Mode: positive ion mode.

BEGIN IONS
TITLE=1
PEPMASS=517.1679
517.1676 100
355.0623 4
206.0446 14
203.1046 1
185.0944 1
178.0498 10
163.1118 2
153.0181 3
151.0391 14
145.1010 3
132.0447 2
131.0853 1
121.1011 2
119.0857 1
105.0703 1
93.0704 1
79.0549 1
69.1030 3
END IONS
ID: Best ion formula, uncertain: C24H30NaO11+. CE 27.5.

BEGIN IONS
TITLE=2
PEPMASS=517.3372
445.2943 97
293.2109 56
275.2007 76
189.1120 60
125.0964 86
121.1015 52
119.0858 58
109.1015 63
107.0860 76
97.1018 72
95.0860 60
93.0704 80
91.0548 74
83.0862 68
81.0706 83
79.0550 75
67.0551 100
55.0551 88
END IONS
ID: Best ion formula, uncertain: C27H49O9+. Estimated probability 0.58. CE 27.5.
Peak assignments: 445.2943 C27H41O5+; 293.2109 C18H29O3+; 275.2007 C18H27O2+; 189.1120 C9H17O4+; 125.0964 C8H13O+; 121.1015 C9H13+; 119.0858 C9H11+; 109.1015 C8H13+; 107.0860 C8H11+; 97.1018 C7H13+; 95.0860 C7H11+; 93.0704 C7H9+; 91.0548 C7H7+; 83.0862 C6H11+; 81.0706 C6H9+; 79.0550 C6H7+; 67.0551 C5H7+; 55.0551 C4H7+

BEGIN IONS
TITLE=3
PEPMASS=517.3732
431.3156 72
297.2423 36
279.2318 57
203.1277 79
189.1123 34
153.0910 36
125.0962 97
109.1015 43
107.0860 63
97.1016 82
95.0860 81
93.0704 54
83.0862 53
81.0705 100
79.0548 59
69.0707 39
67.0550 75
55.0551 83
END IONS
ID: Best ion formula, uncertain: C28H53O8+. Estimated probability 0.60. CE 27.5.
Peak assignments: 431.3156 C27H43O4+; 297.2423 C18H33O3+; 279.2318 C18H31O2+; 203.1277 C10H19O4+; 189.1123 C9H17O4+; 153.0910 C9H13O2+; 125.0962 C8H13O+; 109.1015 C8H13+; 107.0860 C8H11+; 97.1016 C7H13+; 95.0860 C7H11+; 93.0704 C7H9+; 83.0862 C6H11+; 81.0705 C6H9+; 79.0548 C6H7+; 69.0707 C5H9+; 67.0550 C5H7+; 55.0551 C4H7+

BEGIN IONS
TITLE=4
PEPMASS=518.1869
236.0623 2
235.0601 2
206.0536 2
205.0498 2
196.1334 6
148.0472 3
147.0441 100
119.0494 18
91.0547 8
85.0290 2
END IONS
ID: C22H32NO13+; most likely C22H28O13 as [M+NH4]+. No structure assigned. Estimated probability 0.89. CE 27.5.
Peak assignments: 196.1334 C11H18NO2+; 147.0441 C9H7O2+; 119.0494 C8H7O+; 91.0547 C7H7+

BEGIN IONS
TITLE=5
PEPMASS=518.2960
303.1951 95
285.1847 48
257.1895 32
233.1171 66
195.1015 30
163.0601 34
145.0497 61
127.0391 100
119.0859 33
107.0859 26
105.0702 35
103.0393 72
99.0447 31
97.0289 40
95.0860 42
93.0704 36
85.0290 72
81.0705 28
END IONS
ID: Best ion formula, uncertain: C25H44NO10+. Estimated probability 0.82. CE 27.5.
Peak assignments: 257.1895 C18H25O+; 233.1171 C14H17O3+; 195.1015 C11H15O3+; 163.0601 C6H11O5+; 145.0497 C6H9O4+; 127.0391 C6H7O3+; 119.0859 C9H11+; 107.0859 C8H11+; 105.0702 C8H9+; 103.0393 C4H7O3+; 99.0447 C5H7O2+; 97.0289 C5H5O2+; 95.0860 C7H11+; 93.0704 C7H9+; 85.0290 C4H5O2+; 81.0705 C6H9+

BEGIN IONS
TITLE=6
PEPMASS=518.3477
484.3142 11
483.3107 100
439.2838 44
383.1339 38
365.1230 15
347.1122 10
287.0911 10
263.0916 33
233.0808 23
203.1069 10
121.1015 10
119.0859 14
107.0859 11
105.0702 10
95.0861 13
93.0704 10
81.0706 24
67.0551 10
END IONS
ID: Best ion formula, uncertain: C30H48NO6+. Estimated probability 0.60. CE 27.5.
Peak assignments: 483.3107 C30H43O5+; 439.2838 C28H39O4+; 263.0916 C14H15O5+; 233.0808 C13H13O4+; 203.1069 C13H15O2+; 121.1015 C9H13+; 119.0859 C9H11+; 107.0859 C8H11+; 105.0702 C8H9+; 95.0861 C7H11+; 93.0704 C7H9+; 81.0706 C6H9+; 67.0551 C5H7+

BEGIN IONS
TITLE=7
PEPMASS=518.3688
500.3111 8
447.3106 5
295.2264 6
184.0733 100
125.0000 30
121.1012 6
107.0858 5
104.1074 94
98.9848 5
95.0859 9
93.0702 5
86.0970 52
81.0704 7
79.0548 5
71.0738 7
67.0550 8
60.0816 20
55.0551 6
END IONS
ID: Small ions: 121.1012 C9H13+, 107.0858 C8H11+, 104.1074 C5H14NO+, 95.0859 C7H11+, 93.0702 C7H9+, 86.0970 C5H12N+, 81.0704 C6H9+, 79.0548 C6H7+. Commonly read as 104.1074 (choline), though other structures fit. CE 27.5.

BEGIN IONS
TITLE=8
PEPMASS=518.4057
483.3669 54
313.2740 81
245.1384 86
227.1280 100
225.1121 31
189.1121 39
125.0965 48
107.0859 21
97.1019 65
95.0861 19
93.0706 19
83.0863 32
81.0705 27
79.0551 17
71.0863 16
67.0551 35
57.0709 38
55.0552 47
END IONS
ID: Best ion formula, uncertain: C28H56NO7+. CE 27.5.
Peak assignments: 483.3669 C28H51O6+; 313.2740 C19H37O3+; 245.1384 C12H21O5+; 227.1280 C12H19O4+; 225.1121 C12H17O4+; 189.1121 C9H17O4+; 125.0965 C8H13O+; 107.0859 C8H11+; 97.1019 C7H13+; 95.0861 C7H11+; 93.0706 C7H9+; 83.0863 C6H11+; 81.0705 C6H9+; 79.0551 C6H7+; 71.0863 C5H11+; 67.0551 C5H7+; 57.0709 C4H9+; 55.0552 C4H7+

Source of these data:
Organism listed for the study: Callistemon rigidus
Mass spectrometer: Q Exactive
Dataset: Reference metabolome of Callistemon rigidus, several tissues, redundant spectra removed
